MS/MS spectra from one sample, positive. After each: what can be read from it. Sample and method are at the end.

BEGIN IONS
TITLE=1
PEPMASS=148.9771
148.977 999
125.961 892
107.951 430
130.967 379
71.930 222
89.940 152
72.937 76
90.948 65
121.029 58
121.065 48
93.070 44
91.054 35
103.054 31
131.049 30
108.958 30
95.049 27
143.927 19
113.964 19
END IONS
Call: Reads as iron adduct ion (FeC2H7NO3+). It comes off at 35 s.

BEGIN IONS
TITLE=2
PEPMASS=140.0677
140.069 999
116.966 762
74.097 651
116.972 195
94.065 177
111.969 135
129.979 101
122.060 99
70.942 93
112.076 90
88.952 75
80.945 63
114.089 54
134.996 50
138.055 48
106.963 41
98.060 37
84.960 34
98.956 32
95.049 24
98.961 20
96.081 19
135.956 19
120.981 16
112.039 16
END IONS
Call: Likely inorganic or metal-containing ion. A better scan would help confirm this. It comes off at 36 s.

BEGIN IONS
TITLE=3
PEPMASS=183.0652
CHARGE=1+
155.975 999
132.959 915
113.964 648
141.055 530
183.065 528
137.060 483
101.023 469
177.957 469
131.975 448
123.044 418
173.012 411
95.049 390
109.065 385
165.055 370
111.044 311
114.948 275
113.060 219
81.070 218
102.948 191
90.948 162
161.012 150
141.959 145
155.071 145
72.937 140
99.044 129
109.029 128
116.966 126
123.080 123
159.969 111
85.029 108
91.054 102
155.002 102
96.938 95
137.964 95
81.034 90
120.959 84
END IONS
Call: Ion formula C9H11O4+; adduct and structure open. It comes off at 37 s.

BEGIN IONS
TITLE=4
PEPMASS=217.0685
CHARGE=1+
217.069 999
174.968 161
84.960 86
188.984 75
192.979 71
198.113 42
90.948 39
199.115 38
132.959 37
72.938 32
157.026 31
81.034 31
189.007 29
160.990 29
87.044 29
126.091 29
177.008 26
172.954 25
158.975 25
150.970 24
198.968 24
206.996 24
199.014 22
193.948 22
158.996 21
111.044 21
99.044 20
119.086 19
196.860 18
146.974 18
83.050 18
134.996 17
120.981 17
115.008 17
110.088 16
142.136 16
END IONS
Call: Likely inorganic or metal-containing ion. A better scan would help confirm this. It comes off at 38 s.

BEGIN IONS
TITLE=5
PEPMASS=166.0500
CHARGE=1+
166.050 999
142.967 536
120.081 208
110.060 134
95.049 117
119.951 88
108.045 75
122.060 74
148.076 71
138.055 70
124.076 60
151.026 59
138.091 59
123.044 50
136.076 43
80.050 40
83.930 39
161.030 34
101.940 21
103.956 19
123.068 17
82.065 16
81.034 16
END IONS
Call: Ion C8H8NO3+, likely [M+H]+ of C8H7NO3; structure open. It comes off at 38 s.

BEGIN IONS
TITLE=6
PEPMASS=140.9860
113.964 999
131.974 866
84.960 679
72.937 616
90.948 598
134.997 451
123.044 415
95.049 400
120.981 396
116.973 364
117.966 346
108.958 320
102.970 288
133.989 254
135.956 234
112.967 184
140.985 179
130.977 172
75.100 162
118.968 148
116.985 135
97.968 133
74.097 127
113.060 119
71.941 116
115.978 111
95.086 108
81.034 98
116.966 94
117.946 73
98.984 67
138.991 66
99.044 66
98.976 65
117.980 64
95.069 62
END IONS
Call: Likely inorganic or metal-containing ion. It comes off at 39 s.

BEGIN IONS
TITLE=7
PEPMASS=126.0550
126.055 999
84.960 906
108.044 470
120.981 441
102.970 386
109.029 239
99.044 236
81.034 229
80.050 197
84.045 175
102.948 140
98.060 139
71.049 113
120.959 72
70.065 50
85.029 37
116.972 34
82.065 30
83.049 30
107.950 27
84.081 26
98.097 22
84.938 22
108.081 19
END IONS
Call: Ion C6H8NO2+, likely [M+H]+ of C6H7NO2; structure open. It comes off at 40 s.

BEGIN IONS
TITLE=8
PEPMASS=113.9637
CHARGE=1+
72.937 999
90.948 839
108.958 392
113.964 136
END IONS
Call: Reads as iron adduct ion (FeC2H4NO+). It comes off at 40 s.

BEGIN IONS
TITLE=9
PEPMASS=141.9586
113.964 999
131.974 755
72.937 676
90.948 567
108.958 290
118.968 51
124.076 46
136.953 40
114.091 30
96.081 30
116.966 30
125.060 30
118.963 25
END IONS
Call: Likely inorganic or metal-containing ion. It comes off at 42 s.

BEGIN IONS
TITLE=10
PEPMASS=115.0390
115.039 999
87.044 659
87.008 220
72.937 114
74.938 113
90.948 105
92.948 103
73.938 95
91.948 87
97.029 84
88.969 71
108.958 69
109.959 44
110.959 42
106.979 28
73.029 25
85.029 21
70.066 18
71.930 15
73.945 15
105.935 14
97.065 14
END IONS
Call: Ion C5H7O3+, likely [M+H]+ of C5H6O3; structure open. A better scan would help confirm this. It comes off at 42 s.
Assigned peaks: 115.039 C5H7O3+ precursor | 97.029 C5H5O2+ | 87.044 C4H7O2+ | 87.008 C3H3O3+
Ranked candidates for C5H6O3 [M+H]+: 4-hydroxy-2,3-dihydropyran-6-one, O=C1C=C(O)CCO1, p=8% | 2,3-dihydro-1,4-dioxepin-5-one, O=C1C=COCCO1, p=4% | CC1=C(O)C(=O)CO1, p=4% | other, p=84%

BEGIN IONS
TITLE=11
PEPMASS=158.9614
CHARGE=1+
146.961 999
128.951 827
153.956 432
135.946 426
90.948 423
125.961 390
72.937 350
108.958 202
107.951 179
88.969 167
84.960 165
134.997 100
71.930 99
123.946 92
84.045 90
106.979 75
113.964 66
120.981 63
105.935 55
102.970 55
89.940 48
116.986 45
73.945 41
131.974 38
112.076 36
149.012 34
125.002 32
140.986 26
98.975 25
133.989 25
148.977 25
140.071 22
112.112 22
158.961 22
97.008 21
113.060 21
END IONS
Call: Likely inorganic or metal-containing ion. It comes off at 43 s.

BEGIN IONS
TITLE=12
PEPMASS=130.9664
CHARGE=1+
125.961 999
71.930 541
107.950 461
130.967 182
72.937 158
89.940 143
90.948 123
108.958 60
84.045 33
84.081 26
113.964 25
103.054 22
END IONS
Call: Likely inorganic or metal-containing ion. It comes off at 43 s.

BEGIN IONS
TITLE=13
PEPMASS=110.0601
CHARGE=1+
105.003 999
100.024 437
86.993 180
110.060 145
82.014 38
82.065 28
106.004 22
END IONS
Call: Ion formula C6H8NO+; adduct and structure open. A better scan would help confirm this. Some main peaks are unassigned, so the spectrum may be mixed. It comes off at 46 s.

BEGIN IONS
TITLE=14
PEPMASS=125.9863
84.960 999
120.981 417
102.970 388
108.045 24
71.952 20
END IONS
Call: Reads as calcium adduct ion (CaC3H4NO2+). It comes off at 47 s.

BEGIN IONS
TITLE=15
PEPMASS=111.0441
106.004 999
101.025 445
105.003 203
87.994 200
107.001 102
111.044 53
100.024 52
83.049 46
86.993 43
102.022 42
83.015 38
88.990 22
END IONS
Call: Ion formula C6H7O2+; adduct and structure open. A better scan would help confirm this. Some main peaks are unassigned, so the spectrum may be mixed. It comes off at 47 s.

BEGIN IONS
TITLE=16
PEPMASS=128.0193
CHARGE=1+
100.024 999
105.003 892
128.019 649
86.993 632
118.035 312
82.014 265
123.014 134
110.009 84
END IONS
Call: Reads as magnesium adduct ion (MgC3H6NO3+). It comes off at 47 s.

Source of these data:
Organism or sample type: Solanum lycopersicum
MS platform: Q Exactive
Study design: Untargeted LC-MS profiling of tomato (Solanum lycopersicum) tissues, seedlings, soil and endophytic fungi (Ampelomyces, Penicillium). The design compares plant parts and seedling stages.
Sample metadata: method: Scherzo column, positive ESI, Q Exactive; extract: moist swab (50% ethanol); material: Surface
Study: Tomato Endophyte Positive Mode
Accession: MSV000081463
